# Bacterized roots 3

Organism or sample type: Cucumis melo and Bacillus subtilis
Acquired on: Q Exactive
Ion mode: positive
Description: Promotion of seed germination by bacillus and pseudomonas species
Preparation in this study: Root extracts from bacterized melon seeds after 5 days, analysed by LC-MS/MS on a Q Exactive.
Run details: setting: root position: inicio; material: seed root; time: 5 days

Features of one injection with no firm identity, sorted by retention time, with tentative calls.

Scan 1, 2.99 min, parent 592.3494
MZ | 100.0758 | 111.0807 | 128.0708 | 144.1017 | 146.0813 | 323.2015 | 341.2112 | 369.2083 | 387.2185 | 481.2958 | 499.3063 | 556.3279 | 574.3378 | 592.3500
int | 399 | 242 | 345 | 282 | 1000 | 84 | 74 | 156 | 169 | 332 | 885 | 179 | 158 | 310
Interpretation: Losses from the precursor: H2O to 574.3378, 2 H2O to 556.3279. Main product ions: 499.3063 C30H43O6+, 146.0813 C6H12NO3+, 100.0758 C5H10NO+. Tentative composition C32H50NO9+. Estimated probability 0.70.

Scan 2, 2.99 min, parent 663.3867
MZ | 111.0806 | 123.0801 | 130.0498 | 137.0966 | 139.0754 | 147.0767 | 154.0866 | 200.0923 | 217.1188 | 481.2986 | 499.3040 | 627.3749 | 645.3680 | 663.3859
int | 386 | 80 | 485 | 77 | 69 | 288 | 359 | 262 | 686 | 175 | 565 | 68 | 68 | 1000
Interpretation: By mass alone: 154.0866 C8H12NO2+, 147.0767 C5H11N2O3+, 137.0966 C9H13O+, 130.0498 C5H8NO3+, 111.0806 C7H11O+. Candidate ion formulas, none certain: C35H55N2O10+ 0.18. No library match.

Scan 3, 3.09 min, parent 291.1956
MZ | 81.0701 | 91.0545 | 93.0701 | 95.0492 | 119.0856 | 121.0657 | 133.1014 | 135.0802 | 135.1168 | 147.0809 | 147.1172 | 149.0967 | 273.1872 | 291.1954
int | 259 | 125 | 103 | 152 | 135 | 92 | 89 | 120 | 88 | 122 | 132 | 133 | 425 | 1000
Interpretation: Peaks explained: 149.0967 C10H13O+, 119.0856 C9H11+, 95.0492 C6H7O+, 81.0701 C6H9+. Composition C18H27O3+; not identified further. Estimated probability 1.00.
